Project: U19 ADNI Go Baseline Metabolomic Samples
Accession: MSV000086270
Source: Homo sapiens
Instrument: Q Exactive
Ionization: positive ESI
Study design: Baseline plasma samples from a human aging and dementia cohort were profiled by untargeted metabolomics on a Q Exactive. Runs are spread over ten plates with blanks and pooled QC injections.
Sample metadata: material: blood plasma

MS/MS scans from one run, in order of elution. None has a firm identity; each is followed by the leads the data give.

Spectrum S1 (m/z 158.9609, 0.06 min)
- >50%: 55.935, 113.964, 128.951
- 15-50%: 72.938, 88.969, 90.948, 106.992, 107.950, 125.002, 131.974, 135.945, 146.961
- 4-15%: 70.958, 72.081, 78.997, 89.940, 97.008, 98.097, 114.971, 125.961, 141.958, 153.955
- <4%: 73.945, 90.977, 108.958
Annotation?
Likely inorganic or metal-containing ion. Confidence 0.80.

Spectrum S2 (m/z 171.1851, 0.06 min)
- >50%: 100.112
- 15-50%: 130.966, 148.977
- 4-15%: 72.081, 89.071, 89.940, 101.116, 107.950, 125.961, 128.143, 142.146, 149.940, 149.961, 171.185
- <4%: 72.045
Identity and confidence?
Composition C10H23N2+; not identified further. This scan alone may not settle the call. Much of the strong signal is not assigned to this ion.

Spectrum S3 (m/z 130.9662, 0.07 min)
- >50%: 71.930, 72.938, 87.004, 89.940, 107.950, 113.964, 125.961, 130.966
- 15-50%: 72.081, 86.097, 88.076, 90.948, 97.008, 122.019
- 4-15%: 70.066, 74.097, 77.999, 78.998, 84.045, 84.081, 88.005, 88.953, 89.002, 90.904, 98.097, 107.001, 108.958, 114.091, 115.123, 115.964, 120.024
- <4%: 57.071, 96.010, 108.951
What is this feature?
Likely iron adduct ion: FeC2H5NO2+. Confidence 0.97.

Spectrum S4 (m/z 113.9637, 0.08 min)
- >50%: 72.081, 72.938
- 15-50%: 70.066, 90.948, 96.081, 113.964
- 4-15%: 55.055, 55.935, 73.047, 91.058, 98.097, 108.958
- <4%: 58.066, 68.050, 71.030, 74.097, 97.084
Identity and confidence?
Likely iron adduct ion: FeC2H4NO+. This scan alone may not settle the call. Confidence 0.95.

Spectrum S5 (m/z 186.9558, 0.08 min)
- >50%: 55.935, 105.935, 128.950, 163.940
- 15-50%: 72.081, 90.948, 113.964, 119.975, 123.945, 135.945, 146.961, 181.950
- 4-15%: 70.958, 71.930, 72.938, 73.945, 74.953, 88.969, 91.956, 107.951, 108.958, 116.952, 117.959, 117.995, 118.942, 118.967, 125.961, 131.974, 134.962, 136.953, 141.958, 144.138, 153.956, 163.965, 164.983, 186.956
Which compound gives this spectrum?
Likely inorganic or metal-containing ion. Confidence 0.80.

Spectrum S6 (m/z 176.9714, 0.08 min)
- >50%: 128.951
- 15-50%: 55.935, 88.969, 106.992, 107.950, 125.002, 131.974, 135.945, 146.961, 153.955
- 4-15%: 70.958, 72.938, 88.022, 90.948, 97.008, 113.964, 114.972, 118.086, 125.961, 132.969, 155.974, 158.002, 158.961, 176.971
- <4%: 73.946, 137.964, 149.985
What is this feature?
Likely inorganic or metal-containing ion. Confidence 0.80.

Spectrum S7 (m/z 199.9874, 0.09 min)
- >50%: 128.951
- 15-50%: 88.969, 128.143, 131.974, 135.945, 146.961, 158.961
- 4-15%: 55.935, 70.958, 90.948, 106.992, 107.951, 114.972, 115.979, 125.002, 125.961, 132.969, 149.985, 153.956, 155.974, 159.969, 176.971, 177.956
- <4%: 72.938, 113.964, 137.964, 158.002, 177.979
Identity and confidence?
Likely inorganic or metal-containing ion. Confidence 0.80.

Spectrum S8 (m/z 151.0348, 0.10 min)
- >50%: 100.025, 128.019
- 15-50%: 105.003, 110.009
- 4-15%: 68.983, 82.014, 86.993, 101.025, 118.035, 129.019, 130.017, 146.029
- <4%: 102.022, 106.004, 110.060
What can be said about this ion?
Likely magnesium adduct ion: MgC5H7N2O2+. Confidence 0.79.

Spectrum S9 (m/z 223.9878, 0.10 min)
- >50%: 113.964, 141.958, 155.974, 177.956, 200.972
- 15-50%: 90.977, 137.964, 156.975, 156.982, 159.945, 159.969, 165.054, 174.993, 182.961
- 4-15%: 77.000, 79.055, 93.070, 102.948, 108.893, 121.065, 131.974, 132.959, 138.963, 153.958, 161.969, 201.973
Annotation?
Likely inorganic or metal-containing ion. Confidence 0.80.

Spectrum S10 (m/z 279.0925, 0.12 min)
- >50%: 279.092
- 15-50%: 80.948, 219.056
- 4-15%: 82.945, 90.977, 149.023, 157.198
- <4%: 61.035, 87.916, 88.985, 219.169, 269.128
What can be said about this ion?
Composition C18H16OP+; not identified further. This scan alone may not settle the call.

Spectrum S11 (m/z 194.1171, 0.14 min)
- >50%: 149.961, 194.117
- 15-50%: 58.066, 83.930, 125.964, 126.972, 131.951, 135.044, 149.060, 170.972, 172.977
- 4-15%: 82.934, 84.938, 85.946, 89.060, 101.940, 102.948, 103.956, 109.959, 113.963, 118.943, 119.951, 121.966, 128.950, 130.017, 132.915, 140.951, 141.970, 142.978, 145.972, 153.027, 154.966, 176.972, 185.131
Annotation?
Mass differences fit C2H7N to 149.060, C3H9N to 135.044. Composition C11H16NO2+; not identified further. This scan alone may not settle the call. Much of the strong signal is not assigned to this ion.

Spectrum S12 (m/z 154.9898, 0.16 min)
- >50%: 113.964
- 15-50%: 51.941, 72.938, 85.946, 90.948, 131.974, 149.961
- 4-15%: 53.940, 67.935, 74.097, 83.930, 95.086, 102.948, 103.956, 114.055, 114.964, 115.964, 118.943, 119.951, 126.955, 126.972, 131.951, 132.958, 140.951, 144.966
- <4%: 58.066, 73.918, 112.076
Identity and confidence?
Likely inorganic or metal-containing ion. Confidence 0.80.

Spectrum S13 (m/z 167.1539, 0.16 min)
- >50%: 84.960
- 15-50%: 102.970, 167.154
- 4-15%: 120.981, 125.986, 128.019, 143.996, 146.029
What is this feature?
Tentative composition C10H19N2+. This spectrum alone may not be enough to confirm it. Much of the strong signal is not assigned to this ion.

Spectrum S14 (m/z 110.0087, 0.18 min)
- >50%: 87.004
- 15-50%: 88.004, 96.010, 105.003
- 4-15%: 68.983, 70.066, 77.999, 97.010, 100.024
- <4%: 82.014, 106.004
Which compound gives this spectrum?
Likely magnesium adduct ion: MgC3H4NO2+. Confidence 0.94.

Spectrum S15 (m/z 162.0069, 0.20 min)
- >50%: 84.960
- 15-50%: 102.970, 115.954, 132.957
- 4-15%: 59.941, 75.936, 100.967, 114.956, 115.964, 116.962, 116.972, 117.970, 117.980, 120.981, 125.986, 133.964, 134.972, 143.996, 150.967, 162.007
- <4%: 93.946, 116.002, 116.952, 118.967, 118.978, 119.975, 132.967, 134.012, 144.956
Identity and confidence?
Likely inorganic or metal-containing ion. Confidence 0.80.

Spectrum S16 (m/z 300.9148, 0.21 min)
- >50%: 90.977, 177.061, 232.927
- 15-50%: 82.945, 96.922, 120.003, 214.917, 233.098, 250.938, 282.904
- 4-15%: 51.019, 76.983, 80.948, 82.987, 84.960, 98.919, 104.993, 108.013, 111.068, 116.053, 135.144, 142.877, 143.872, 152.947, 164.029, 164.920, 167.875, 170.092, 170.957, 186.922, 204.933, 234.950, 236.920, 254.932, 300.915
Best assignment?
Likely inorganic or metal-containing ion. Confidence 0.80.
